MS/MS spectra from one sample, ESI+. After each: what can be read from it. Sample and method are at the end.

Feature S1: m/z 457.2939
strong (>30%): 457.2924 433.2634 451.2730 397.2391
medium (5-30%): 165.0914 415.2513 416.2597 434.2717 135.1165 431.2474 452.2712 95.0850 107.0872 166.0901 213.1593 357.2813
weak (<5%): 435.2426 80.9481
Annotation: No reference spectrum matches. No formula scored well. Low-mass fragments fit 165.0914 C10H13O2+, 135.1165 C10H15+, 95.0850 C7H11+. Eluted at 7.0 min.

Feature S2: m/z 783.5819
strong (>30%): 357.2789 [C24H37O2+] 355.2634 [C24H35O2+]
medium (5-30%): 358.2838 373.2753 356.2628 729.5492 374.2758 730.5459 391.2857 339.2716
weak (<5%): 337.2527 [C24H33O+] 359.2834 712.5420 747.5543 261.1890 275.2002
Annotation: Ion formula probably C48H79O8+. Eluted at 7.5 min.
Chance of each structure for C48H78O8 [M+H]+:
- 25% CC(CCC(=O)O)C1CCC2C3C(O)CC4CC(OC(=O)CCC(C)C5CCC6C7C(O)CC8CC(O)CCC8(C)C7CC(O)C56C)CCC4(C)C3CCC12C
- 16% CC(CCC(=O)OC(=O)CCC(C)C1CCC2C3C(O)CC4CC(O)CCC4(C)C3CC(O)C12C)C1CCC2C3C(O)CC4CC(O)CCC4(C)C3CCC12C
- 12% CC(CCC(=O)OC1CCC2(C)C(C1)CC(O)C1C2CC(O)C2(C)C(C(C)CCC(=O)O)CCC12)C1CCC2C3C(O)CC4CC(O)CCC4(C)C3CCC12C
- 5% CC(CCC(=O)OC1CCC2(C)C(C1)CC(O)C1C2CC(O)C2(C)C(C(C)CCC(=O)O)CCC12)C1CCC2C3CCC4CC(O)CCC4(C)C3CC(O)C12C
- 42% something else

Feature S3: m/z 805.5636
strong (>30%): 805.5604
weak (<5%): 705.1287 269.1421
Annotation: Ion formula probably C48H78NaO8+. This ion alone may not settle the call. Eluted at 8.2 min.

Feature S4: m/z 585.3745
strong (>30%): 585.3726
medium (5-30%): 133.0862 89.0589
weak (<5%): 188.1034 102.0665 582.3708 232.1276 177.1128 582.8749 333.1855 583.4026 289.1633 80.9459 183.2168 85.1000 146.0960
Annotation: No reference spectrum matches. No formula scored well. Low-mass fragments fit 146.0960 C10H12N+, 133.0862 C6H13O3+, 102.0665 C3H8N3O+. Eluted at 7.3 min.

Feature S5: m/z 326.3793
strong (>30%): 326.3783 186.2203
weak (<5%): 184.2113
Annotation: Composition C22H48N+; not identified further. A better scan would help confirm this. Eluted at 7.3 min.

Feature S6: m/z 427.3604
strong (>30%): 165.0906 [C10H13O2+]
medium (5-30%): 149.0950 166.0972 205.1212 177.0861 203.1077 191.1108 90.9783 175.1102 192.1115 69.0705 [C5H9+] 425.3690 177.1255 233.1553 151.1499 190.0973 135.1199
Annotation: Ion formula probably C29H47O2+. A better scan would help confirm this. Eluted at 8.2 min.

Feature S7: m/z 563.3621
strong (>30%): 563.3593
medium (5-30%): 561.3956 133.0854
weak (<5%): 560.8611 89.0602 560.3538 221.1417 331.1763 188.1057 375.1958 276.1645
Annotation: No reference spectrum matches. No formula scored well. Low-mass fragments fit 133.0854 C6H13O3+, 89.0602 C4H9O2+. Eluted at 7.2 min.

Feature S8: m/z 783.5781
strong (>30%): 355.2643 [C24H35O2+] 357.2803
medium (5-30%): 356.2676 373.2724 [C24H37O3+] 358.2773 729.5467 [C48H73O5+ (loss of 3 H2O)] 337.2576 [C17H37O6+]
weak (<5%): 712.5298 730.5507 711.5349 [C48H71O4+ (loss of H8O4)] 374.2748 748.5566 230.1118
Annotation: Tentatively CC(CCC(=O)O)C1CCC2C3C(O)CC4CC(OC(=O)CCC(C)C5CCC6C7C(O)CC8CC(O)CCC8(C)C7CC(O)C56C)CCC4(C)C3CCC12C or a related isomer (C48H78O8, [M+H]+). Eluted at 8.2 min.
Chance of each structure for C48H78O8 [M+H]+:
- 30% CC(CCC(=O)O)C1CCC2C3C(O)CC4CC(OC(=O)CCC(C)C5CCC6C7C(O)CC8CC(O)CCC8(C)C7CC(O)C56C)CCC4(C)C3CCC12C
- 12% CC(CCC(=O)OC1CCC2(C)C(C1)CC(O)C1C2CC(O)C2(C)C(C(C)CCC(=O)O)CCC12)C1CCC2C3CCC4CC(O)CCC4(C)C3CC(O)C12C
- 7% CC(CCC(=O)OC1CCC2(C)C(C1)CC(O)C1C2CC(O)C2(C)C(C(C)CCC(=O)O)CCC12)C1CCC2C3C(O)CC4CC(O)CCC4(C)C3CCC12C
- 51% something else

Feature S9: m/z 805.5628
strong (>30%): 805.5590 [C48H78NaO8+ precursor]
medium (5-30%): 397.2743 [C26H37O3+]
weak (<5%): 803.5263 431.2700
Annotation: Tentatively CC(CCC(=O)O)C1CCC2C3C(O)CC4CC(OC(=O)CCC(C)C5CCC6C7C(O)CC8CC(O)CCC8(C)C7CC(O)C56C)CCC4(C)C3CCC12C or a related isomer (C48H78O8, [M+Na]+). This ion alone may not settle the call. Eluted at 7.6 min.

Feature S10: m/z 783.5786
strong (>30%): 355.2623 [C24H35O2+]
medium (5-30%): 356.2693 357.2779 [C24H37O2+] 358.2816 337.2540
weak (<5%): 339.2803 729.5475 [C48H73O5+ (loss of 3 H2O)] 489.2104 730.5475 711.5245
Annotation: Tentatively CC(CCC(=O)O)C1CCC2C3C(O)CC4CC(OC(=O)CCC(C)C5CCC6C7C(O)CC8CC(O)CCC8(C)C7CC(O)C56C)CCC4(C)C3CCC12C or a related isomer (C48H78O8, [M+H]+). Eluted at 7.5 min.
Chance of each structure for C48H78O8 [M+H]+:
- 25% CC(CCC(=O)O)C1CCC2C3C(O)CC4CC(OC(=O)CCC(C)C5CCC6C7C(O)CC8CC(O)CCC8(C)C7CC(O)C56C)CCC4(C)C3CCC12C
- 12% CC(CCC(=O)OC1CCC2(C)C(C1)CC(O)C1C2CC(O)C2(C)C(C(C)CCC(=O)O)CCC12)C1CCC2C3CCC4CC(O)CCC4(C)C3CC(O)C12C
- 7% CC(CCC(=O)OC1CCC2(C)C(C1)CC(O)C1C2CC(O)C2(C)C(C(C)CCC(=O)O)CCC12)C1CCC2C3C(O)CC4CC(O)CCC4(C)C3CCC12C
- 56% something else

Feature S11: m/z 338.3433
strong (>30%): 83.0855 [C6H11+] 95.0849 [C7H11+] 93.0694 [C7H9+] 121.1012 [C9H13+] 69.0696 [C5H9+] 97.0649 [C6H9O+] 97.1012 [C7H13+] 107.0852 [C8H11+] 109.1002 [C8H13+] 114.0906 [C6H12NO+] 100.0750 [C5H10NO+] 81.0694 [C6H9+] 149.1319 [C11H17+] 86.0586
medium (5-30%): 125.0965 [C8H13O+] 67.0539 [C5H7+] 139.1130 135.1166 [C10H15+]
Annotation: C22H44NO+; most likely C22H43NO as [M+H]+. No structure assigned. Likely class: Fatty Acyls. Eluted at 9.7 min.

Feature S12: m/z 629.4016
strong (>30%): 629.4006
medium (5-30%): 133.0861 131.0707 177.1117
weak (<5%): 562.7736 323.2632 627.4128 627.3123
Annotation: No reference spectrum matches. No formula scored well. Low-mass fragments fit 133.0861 C6H13O3+, 131.0707 C6H11O3+. Eluted at 7.2 min.

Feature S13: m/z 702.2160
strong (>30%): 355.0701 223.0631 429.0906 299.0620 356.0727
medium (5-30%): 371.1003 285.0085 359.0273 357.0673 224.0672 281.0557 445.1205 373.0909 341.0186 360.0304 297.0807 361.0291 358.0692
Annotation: Reads as siloxane background ion. Eluted at 9.5 min.

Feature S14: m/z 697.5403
strong (>30%): 697.5371 [C42H74NaO6+ precursor]
medium (5-30%): 323.2546 [C18H36NaO3+] 80.9485
weak (<5%): 281.0538 225.0373 [C8H10NaO6+]
Annotation: C42H74NaO6+; most likely C42H74O6 as [M+Na]+. No structure assigned. Likely class: Steroids and steroid derivatives. A better scan would help confirm this. Eluted at 9.8 min.
Chance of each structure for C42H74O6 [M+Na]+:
- 10% CCCCCCC(O)CCCCCCCCCCC(=O)OC1CCC2(C)C(CCC3C2CC(O)C2(C)C(C(C)CCC(=O)O)CCC32)C1 (in silico)
- 3% CCCCCCC(O)CCCCCCCCCCC(=O)OC1CCC2(C)C(C1)CC(O)C1C2CCC2(C)C(C(C)CCC(=O)O)CCC12 (in silico)
- 87% something else

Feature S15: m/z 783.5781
strong (>30%): 355.2620 [C24H35O2+]
medium (5-30%): 357.2776 [C24H37O2+] 356.2660 373.2781
weak (<5%): 358.2784 779.5535 245.1520 729.5443 711.5332
Annotation: Tentatively CC(CCC(=O)O)C1CCC2C3C(O)CC4CC(OC(=O)CCC(C)C5CCC6C7C(O)CC8CC(O)CCC8(C)C7CC(O)C56C)CCC4(C)C3CCC12C or a related isomer (C48H78O8, [M+H]+). Eluted at 8.3 min.
Chance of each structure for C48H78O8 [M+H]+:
- 30% CC(CCC(=O)O)C1CCC2C3C(O)CC4CC(OC(=O)CCC(C)C5CCC6C7C(O)CC8CC(O)CCC8(C)C7CC(O)C56C)CCC4(C)C3CCC12C
- 12% CC(CCC(=O)OC1CCC2(C)C(C1)CC(O)C1C2CC(O)C2(C)C(C(C)CCC(=O)O)CCC12)C1CCC2C3CCC4CC(O)CCC4(C)C3CC(O)C12C
- 7% CC(CCC(=O)OC1CCC2(C)C(C1)CC(O)C1C2CC(O)C2(C)C(C(C)CCC(=O)O)CCC12)C1CCC2C3C(O)CC4CC(O)CCC4(C)C3CCC12C
- 51% something else

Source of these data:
Source: Homo sapiens
Instrument: maXis
Preparation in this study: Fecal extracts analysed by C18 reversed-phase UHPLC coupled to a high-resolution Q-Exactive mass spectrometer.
Sample: material: feces; clinical group: ulcerative colitis
Study: IBD Severity Part 2 Human Samples
Tags: Human, IBD, Fecal, Serum
Accession: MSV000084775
